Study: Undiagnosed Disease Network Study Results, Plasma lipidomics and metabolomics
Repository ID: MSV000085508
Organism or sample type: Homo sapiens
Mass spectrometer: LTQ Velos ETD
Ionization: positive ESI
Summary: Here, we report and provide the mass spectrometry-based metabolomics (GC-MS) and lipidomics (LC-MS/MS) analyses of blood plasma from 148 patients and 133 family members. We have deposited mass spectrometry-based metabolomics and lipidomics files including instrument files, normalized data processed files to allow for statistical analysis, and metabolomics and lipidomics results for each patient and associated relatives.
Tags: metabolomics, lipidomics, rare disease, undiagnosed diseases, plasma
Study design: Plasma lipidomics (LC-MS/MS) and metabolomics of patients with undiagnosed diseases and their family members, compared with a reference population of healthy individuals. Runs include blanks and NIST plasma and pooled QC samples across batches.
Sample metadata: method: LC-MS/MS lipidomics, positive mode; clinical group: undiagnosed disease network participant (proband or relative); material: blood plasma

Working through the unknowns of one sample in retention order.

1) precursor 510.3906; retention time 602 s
104.1068;100[C5H14NO+] 124.9997;4[C2H6O4P+] 184.0732;19[C5H15NO4P+] 510.3918;65[C26H57NO6P+ precursor]
Assignment: Probably LPC O-18:0, C26H56NO6P, as [M+H]+. Estimated probability 0.75.

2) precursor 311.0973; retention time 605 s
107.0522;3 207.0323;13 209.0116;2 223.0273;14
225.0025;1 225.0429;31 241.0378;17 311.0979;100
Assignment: Reads as siloxane background ion. Estimated probability 0.95.

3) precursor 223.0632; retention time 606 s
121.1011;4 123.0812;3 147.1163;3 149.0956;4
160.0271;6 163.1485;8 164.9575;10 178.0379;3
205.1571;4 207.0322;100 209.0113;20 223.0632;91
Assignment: Reads as siloxane background ion. Estimated probability 0.95.

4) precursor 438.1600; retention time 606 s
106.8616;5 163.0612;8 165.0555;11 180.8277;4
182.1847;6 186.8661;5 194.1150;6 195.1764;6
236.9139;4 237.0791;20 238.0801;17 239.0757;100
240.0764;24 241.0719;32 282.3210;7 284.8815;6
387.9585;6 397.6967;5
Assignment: No confident match or formula.

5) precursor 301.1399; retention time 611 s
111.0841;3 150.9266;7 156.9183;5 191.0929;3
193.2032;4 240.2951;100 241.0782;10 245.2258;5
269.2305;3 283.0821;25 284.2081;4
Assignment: Ion formula C16H22NaO4+; adduct and structure open. This ion alone may not settle the call.

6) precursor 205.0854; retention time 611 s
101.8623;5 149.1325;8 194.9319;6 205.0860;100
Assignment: Tentative composition C12H13O3+.

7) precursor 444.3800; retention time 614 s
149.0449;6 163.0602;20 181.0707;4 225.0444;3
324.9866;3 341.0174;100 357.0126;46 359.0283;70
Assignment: Reads as siloxane background ion. Estimated probability 0.95.

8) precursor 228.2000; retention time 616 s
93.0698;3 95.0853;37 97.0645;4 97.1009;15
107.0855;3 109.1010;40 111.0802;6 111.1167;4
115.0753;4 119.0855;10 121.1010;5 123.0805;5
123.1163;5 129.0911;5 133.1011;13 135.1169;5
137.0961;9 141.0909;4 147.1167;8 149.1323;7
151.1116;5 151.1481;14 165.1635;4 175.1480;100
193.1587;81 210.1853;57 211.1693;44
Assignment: No confident match or formula.

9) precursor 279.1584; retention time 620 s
149.0232;100[C8H5O3+]
Assignment: [M+H]+ of C16H22O4; a weak lead is Dibutyl phthalate, CCCCOC(=O)c1ccccc1C(=O)OCCCC or something close to it. Estimated probability 0.52.
Chance of each structure for C16H22O4 [M+H]+: 0.52 Dibutyl phthalate, CCCCOC(=O)c1ccccc1C(=O)OCCCC; 0.07 Diisobutyl phthalate, CC(C)COC(=O)c1ccccc1C(=O)OCC(C)C; 0.05 MEHP, CCCCC(CC)COC(=O)c1ccccc1C(=O)O; 0.36 none of these

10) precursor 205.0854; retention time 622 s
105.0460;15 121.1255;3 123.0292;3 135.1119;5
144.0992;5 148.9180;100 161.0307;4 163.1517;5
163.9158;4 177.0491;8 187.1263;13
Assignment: Tentative composition C12H13O3+. A better scan would help confirm this. Much of the strong signal is not assigned to this ion.

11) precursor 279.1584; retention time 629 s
149.0232;100[C8H5O3+]
Assignment: Likely formula C16H22O4 ([M+H]+, ion C16H23O4+). Likely class: Benzene and substituted derivatives. Estimated probability 0.98.
Chance of each structure for C16H22O4 [M+H]+: 0.30 Dibutyl phthalate, CCCCOC(=O)c1ccccc1C(=O)OCCCC; 0.11 Diisobutyl phthalate, CC(C)COC(=O)c1ccccc1C(=O)OCC(C)C; 0.07 MEHP, CCCCC(CC)COC(=O)c1ccccc1C(=O)O; 0.05 Octyl hydrogen phthalate, CCCCCCCCOC(=O)c1ccccc1C(=O)O; 0.47 none of these

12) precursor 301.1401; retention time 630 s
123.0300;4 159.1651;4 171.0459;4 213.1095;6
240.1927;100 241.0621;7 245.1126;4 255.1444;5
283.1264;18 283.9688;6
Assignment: Ion formula C16H22NaO4+; adduct and structure open. This ion alone may not settle the call.

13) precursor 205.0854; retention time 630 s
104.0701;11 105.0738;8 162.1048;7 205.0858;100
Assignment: Tentative composition C12H13O3+. A better scan would help confirm this.

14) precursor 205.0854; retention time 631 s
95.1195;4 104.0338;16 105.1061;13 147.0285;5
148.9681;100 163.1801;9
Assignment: Tentative composition C12H13O3+. A better scan would help confirm this. Much of the strong signal is not assigned to this ion.

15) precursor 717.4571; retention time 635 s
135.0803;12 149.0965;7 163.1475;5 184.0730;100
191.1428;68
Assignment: By mass alone: 149.0965 C10H13O+, 135.0803 C9H11O+.

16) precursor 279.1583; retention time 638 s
149.0232;100[C8H5O3+]
Assignment: Likely formula C16H22O4 ([M+H]+, ion C16H23O4+). Estimated probability 0.84.
Chance of each structure for C16H22O4 [M+H]+: 0.30 Dibutyl phthalate, CCCCOC(=O)c1ccccc1C(=O)OCCCC; 0.06 Octyl hydrogen phthalate, CCCCCCCCOC(=O)c1ccccc1C(=O)O; 0.05 Diisobutyl phthalate, CC(C)COC(=O)c1ccccc1C(=O)OCC(C)C; 0.59 none of these

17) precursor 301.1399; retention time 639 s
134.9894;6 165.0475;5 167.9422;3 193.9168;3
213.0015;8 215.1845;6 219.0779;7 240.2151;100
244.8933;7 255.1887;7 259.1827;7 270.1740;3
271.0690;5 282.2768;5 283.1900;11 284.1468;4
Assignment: Tentative composition C16H22NaO4+. A better scan would help confirm this.

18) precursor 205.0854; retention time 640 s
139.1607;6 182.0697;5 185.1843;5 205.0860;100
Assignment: Tentative composition C12H13O3+.

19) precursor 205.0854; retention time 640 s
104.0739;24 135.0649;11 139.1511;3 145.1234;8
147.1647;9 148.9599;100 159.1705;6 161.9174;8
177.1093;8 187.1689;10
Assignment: Tentative composition C12H13O3+. A better scan would help confirm this. Much of the strong signal is not assigned to this ion.
